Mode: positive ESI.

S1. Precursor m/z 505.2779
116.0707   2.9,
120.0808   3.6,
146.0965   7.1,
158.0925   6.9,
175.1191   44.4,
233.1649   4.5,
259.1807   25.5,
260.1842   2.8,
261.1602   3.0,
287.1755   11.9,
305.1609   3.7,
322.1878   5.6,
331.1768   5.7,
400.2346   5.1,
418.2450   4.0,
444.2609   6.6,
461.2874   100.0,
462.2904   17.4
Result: Likely formula C24H36N6O6 ([M+H]+, ion C24H37N6O6+). Retention 2.7 min.
Peaks:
  146.0965 C10H12N+
  158.0925 C6H12N3O2+
  175.1191 C6H15N4O2+
  233.1649 C14H21N2O+
  259.1807 C16H23N2O+
  287.1755 C17H23N2O2+
  322.1878 C15H24N5O3+ loss of C9H13NO3
  331.1768 C17H23N4O3+ loss of C7H14N2O3
  400.2346 C21H30N5O3+ loss of C3H7NO3
  418.2450 C21H32N5O4+ loss of C3H5NO2
  444.2609 C23H34N5O4+ loss of CH3NO2
  461.2874 C23H37N6O4+ loss of CO2

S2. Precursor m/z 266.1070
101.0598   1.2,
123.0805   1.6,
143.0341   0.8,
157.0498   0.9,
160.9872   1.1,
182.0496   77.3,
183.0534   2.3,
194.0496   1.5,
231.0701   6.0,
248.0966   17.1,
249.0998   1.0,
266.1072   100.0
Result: Likely CSc1nc(NCC=C(C)CO)c2[nH]cnc2n1 (C11H15N5OS, [M+H]+). Likely class: Imidazopyrimidines. Retention 2.9 min.
Candidates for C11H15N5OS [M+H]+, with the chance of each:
  CSc1nc(NCC=C(C)CO)c2[nH]cnc2n1: 0.80
  other: 0.20
Peaks:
  182.0496 C6H8N5S+ from *Nc1nc(SC)nc2nc[nH]c12
  231.0701 C11H11N4S+ loss of H2O + NH3
  248.0966 C11H14N5S+ loss of H2O
  266.1072 C11H16N5OS+ precursor

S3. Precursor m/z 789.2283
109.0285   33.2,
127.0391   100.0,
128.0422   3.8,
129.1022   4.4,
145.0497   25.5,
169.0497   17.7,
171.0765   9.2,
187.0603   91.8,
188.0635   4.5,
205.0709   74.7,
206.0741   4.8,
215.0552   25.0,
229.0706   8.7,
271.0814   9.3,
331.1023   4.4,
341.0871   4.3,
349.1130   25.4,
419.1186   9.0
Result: By mass alone: 171.0765 C7H11N2O3+, 169.0497 C8H9O4+, 145.0497 C6H9O4+, 127.0391 C6H7O3+, 109.0285 C6H5O2+. Retention 3.4 min.

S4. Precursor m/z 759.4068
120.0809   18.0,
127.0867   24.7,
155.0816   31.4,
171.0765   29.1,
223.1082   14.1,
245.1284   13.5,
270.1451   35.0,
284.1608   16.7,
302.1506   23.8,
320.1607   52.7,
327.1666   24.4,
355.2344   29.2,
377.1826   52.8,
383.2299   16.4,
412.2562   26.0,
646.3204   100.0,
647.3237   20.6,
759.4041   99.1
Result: By mass alone: 171.0765 C7H11N2O3+, 155.0816 C7H11N2O2+, 127.0867 C6H11N2O+, 120.0809 C8H10N+. Retention 3.2 min.

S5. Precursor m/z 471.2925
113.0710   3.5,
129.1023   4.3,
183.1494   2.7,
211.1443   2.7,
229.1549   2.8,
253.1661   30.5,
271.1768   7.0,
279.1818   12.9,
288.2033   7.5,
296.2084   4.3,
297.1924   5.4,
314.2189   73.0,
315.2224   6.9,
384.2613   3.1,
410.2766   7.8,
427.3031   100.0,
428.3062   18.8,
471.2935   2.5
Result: Neutral losses: CO2 to 427.3031. Retention 2.8 min.

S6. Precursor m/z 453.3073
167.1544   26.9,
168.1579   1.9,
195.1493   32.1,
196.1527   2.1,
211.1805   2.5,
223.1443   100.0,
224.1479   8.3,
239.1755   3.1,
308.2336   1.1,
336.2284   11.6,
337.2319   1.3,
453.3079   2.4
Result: Likely formula C23H40N4O5 ([M+H]+, ion C23H41N4O5+). Retention 3.3 min.
Peaks:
  167.1544 C10H19N2+
  195.1493 C11H19N2O+
  223.1443 C12H19N2O2+
  336.2284 C18H30N3O3+ loss of C5H11NO2
  453.3079 C23H41N4O5+ precursor

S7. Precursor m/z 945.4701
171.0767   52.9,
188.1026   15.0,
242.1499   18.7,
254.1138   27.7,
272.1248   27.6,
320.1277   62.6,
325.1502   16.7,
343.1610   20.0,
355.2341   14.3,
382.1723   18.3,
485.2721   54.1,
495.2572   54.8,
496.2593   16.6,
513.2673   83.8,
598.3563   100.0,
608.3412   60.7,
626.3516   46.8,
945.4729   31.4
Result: By mass alone: 171.0767 C7H11N2O3+. Retention 3.0 min.

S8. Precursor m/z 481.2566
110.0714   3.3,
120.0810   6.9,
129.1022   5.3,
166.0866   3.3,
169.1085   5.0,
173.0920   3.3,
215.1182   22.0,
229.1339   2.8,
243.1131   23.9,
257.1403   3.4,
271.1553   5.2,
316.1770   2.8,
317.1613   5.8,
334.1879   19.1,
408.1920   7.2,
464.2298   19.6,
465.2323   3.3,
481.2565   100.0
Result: Best ion formula, uncertain: C25H33N6O4+. Retention 2.8 min.
Peaks:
  110.0714 C5H8N3+
  120.0810 C8H10N+
  129.1022 C6H13N2O+
  166.0866 C9H12NO2+
  169.1085 C7H13N4O+
  173.0920 C7H13N2O3+
  215.1182 C13H15N2O+
  229.1339 C14H17N2O+
  243.1131 C14H15N2O2+
  257.1403 C14H17N4O+
  271.1553 C15H19N4O+
  316.1770 C16H22N5O2+ loss of C9H11NO2
  317.1613 C16H21N4O3+ loss of C9H12N2O
  334.1879 C16H24N5O3+ loss of C9H9NO
  408.1920 C23H26N3O4+ loss of C2H7N3
  464.2298 C25H30N5O4+ loss of NH3
  481.2565 C25H33N6O4+ precursor

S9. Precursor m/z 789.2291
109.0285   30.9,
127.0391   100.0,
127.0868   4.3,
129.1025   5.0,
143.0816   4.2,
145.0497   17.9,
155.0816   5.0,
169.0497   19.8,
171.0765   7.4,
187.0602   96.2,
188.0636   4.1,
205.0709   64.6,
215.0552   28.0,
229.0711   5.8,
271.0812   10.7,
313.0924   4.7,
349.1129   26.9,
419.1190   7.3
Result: By mass alone: 171.0765 C7H11N2O3+, 169.0497 C8H9O4+, 145.0497 C6H9O4+, 129.1025 C6H13N2O+, 127.0391 C6H7O3+, 109.0285 C6H5O2+. Retention 2.9 min.

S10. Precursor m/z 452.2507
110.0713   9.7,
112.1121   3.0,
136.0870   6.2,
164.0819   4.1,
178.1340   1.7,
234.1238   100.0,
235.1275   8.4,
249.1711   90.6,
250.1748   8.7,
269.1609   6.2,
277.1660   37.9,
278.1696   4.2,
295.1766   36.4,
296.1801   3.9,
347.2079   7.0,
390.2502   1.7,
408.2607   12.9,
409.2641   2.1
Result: Best ion formula, uncertain: C21H34N5O6+. Retention 2.8 min.
Peaks:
  110.0713 C5H8N3+
  136.0870 C7H10N3+
  164.0819 C8H10N3O+
  234.1238 C12H16N3O2+
  249.1711 C13H21N4O+
  269.1609 C12H21N4O3+ loss of C9H13NO3
  277.1660 C14H21N4O2+ loss of C7H13NO4
  295.1766 C14H23N4O3+ loss of C7H11NO3
  347.2079 C18H27N4O3+ loss of C3H7NO3
  408.2607 C20H34N5O4+ loss of CO2

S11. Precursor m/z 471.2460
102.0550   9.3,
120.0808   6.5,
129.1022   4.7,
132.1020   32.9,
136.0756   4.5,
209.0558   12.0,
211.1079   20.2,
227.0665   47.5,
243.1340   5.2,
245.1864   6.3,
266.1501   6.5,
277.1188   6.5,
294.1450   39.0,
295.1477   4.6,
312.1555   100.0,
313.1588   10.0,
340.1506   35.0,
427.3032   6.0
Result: Best ion formula, uncertain: C21H35N4O8+. Retention 3.3 min.
Peaks:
  102.0550 C4H8NO2+
  120.0808 C8H10N+
  129.1022 C6H13N2O+
  132.1020 C6H14NO2+
  136.0756 C8H10NO+
  209.0558 C9H9N2O4+
  211.1079 C10H15N2O3+
  227.0665 C9H11N2O5+
  243.1340 C11H19N2O4+
  245.1864 C12H25N2O3+
  266.1501 C13H20N3O3+
  277.1188 C14H17N2O4+ loss of C7H18N2O4
  294.1450 C14H20N3O4+ loss of C7H15NO4
  312.1555 C14H22N3O5+ loss of C7H13NO3
  340.1506 C15H22N3O6+ loss of C6H13NO2

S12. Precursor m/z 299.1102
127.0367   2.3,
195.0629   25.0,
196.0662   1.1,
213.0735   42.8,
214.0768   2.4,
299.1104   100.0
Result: Likely 3R-[3R-(3R-Hydroxybutyryloxy)-butyryloxy)buteric acid, CC(O)CC(=O)OC(C)CC(=O)OC(C)CC(=O)O (C12H20O7, [M+Na]+). Retention 3.2 min.
Candidates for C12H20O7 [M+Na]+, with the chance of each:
  3R-[3R-(3R-Hydroxybutyryloxy)-butyryloxy)buteric acid, CC(O)CC(=O)OC(C)CC(=O)OC(C)CC(=O)O: 0.71
  other: 0.29
Peaks:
  127.0367 C4H8NaO3+ loss of C8H12O4
  195.0629 C8H12NaO4+ loss of C4H8O3
  213.0735 C8H14NaO5+ loss of C4H6O2
  299.1104 C12H20NaO7+ precursor

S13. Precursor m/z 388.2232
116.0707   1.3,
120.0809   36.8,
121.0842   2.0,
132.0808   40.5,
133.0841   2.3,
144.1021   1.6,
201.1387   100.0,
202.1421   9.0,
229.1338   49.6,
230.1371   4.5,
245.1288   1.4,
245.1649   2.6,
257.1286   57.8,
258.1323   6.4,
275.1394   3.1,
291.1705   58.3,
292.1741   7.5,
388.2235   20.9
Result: Likely formula C21H29N3O4 ([M+H]+, ion C21H30N3O4+). Likely class: Carboxylic acids and derivatives. Retention 3.4 min.
Peaks:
  120.0809 C8H10N+
  132.0808 C9H10N+
  201.1387 C13H17N2+ loss of C8H13NO4
  229.1338 C14H17N2O+ loss of C7H13NO3
  257.1286 C15H17N2O2+ loss of C6H13NO2
  291.1705 C16H23N2O3+ loss of C5H7NO
  388.2235 C21H30N3O4+ precursor

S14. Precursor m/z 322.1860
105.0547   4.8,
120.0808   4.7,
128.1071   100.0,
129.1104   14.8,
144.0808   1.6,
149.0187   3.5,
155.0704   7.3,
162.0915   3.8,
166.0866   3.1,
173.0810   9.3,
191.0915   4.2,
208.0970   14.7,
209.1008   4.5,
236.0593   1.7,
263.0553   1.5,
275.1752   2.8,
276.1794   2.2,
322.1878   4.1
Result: Likely formula C17H24N2O4 ([M+H]+, ion C17H25N2O4+). What was isolated is the M+1 isotope of that ion. Retention 3.1 min.

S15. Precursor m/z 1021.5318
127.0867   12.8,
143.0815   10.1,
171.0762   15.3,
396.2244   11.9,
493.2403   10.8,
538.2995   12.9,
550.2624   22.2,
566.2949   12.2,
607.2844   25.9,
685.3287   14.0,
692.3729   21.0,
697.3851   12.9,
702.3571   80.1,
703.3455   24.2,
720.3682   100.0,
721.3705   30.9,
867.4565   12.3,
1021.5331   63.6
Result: By mass alone: 171.0762 C7H11N2O3+, 143.0815 C6H11N2O2+, 127.0867 C6H11N2O+. Retention 3.1 min.

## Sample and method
Species: Variovorax sp. YR750
Instrument: Q Exactive
Preparation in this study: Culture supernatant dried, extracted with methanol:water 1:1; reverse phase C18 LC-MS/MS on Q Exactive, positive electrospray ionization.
Medium: R2A
Method: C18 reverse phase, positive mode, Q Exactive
Material: culture supernatant
Extract: methanol-water (1:1)
Strain: Variovorax sp. YR750
Dataset: Populus trees 153 microbial isolates
Accession: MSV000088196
